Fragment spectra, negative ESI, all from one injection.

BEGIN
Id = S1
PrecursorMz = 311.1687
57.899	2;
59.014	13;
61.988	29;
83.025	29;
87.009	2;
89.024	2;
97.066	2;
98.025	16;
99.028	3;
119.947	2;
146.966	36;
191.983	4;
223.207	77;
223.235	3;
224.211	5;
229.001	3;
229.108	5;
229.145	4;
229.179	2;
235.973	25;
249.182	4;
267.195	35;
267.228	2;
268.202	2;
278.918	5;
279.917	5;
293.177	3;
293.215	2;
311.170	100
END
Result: No confident match or formula. The spectrum may be mixed. tR 25.1 min. Collision energy 30.

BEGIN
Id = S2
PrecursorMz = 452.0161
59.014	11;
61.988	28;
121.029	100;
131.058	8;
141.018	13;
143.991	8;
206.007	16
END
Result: No confident match or formula. The spectrum may be mixed. tR 25.3 min. Collision energy 30.

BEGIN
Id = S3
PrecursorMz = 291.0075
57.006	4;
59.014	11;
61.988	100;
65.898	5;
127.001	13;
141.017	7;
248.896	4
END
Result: Candidate ion formulas, none certain: C12H7N2O5S- 0.25. The spectrum may be mixed. tR 25.6 min. Collision energy 30.

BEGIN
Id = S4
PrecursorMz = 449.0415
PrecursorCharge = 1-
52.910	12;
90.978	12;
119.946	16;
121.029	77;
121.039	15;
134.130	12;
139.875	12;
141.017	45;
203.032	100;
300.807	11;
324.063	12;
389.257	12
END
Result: No annotation. tR 25.8 min. Collision energy 30.

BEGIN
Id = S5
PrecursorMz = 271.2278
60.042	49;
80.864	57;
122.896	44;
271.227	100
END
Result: Ion formula probably C16H31O3-. This ion alone may not settle the call. Much of the strong signal is not assigned to this ion. The spectrum may be mixed. tR 25.9 min. Collision energy 30.

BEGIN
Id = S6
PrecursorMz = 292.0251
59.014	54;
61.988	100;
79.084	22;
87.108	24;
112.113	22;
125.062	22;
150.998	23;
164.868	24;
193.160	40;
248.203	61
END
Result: Unknown. The spectrum may be mixed. tR 26.0 min. Collision energy 30.

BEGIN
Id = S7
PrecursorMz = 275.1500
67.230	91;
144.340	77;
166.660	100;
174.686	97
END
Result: Ion formula probably C13H23O6-. A better scan would help confirm this. Much of the strong signal is not assigned to this ion. The spectrum may be mixed. tR 26.1 min. Collision energy 30.

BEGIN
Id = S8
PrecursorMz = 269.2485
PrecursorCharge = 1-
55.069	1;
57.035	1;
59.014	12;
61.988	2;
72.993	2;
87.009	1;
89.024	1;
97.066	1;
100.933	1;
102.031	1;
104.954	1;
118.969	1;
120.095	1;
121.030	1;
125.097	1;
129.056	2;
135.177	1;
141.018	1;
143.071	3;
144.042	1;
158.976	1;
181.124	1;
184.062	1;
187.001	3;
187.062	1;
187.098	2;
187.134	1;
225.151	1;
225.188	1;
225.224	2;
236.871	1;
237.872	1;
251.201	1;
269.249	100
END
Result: Ion formula C17H33O2-; adduct and structure open. tR 26.1 min. Collision energy 30.

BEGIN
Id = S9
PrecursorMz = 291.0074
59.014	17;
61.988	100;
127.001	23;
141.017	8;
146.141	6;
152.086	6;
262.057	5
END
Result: Unknown. The spectrum may be mixed. tR 26.2 min. Collision energy 30.

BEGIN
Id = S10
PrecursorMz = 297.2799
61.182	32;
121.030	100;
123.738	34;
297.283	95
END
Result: Ion formula probably C19H37O2-. A better scan would help confirm this. The spectrum may be mixed. tR 26.3 min. Collision energy 30.

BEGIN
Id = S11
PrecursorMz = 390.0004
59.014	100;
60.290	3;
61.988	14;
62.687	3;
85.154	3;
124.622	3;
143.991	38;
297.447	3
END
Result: Reads as salt cluster ion (C8H12NO11Na4-). Confidence 0.97. The spectrum may be mixed. tR 26.4 min. Collision energy 30.

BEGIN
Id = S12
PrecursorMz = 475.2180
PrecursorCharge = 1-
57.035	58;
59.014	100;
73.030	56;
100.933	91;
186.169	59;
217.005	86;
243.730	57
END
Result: Ion formula C22H35O11-; adduct and structure open. This ion alone may not settle the call. Much of the strong signal is not assigned to this ion. The spectrum may be mixed. tR 27.0 min. Collision energy 30.

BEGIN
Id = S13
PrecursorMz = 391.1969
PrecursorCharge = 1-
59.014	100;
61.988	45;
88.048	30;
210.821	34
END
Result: Ion formula probably C18H31O9-. Much of the strong signal is not assigned to this ion. tR 27.3 min. Collision energy 30.

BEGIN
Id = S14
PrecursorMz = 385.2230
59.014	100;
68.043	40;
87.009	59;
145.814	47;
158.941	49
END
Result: Ion formula probably C20H33O7-. This ion alone may not settle the call. Confidence 0.89. The spectrum may be mixed. tR 27.9 min. Collision energy 30.
Peak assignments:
  59.014 = C2H3O2-
  87.009 = C3H3O3-

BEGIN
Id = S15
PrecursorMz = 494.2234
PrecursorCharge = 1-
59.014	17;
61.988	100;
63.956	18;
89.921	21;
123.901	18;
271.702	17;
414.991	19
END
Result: Candidate ion formulas, none certain: C21H36NO12- 0.48. tR 28.0 min. Collision energy 30.

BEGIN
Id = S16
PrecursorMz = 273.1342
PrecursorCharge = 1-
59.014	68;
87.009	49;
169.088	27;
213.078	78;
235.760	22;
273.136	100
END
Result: Ion formula C13H21O6-; adduct and structure open. A better scan would help confirm this. tR 28.3 min. Collision energy 30.

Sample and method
Sample origin: Caenorhabditis elegans
Mass spectrometer: Thermo Orbitrap ID-X Tribrid
Sample metadata: time: day 1 adult; method: negative mode lipidomics, C18; medium: NGM plates with OP50, 51 mM NaCl; genotype: osm-8(dr170) mutant; material: whole worms (day 1 adults); chromatography: Reversed phase; Thermo Accucore Vanquish C18+ UHPLC (100 x 2.1mm, 1.5um)
Dataset: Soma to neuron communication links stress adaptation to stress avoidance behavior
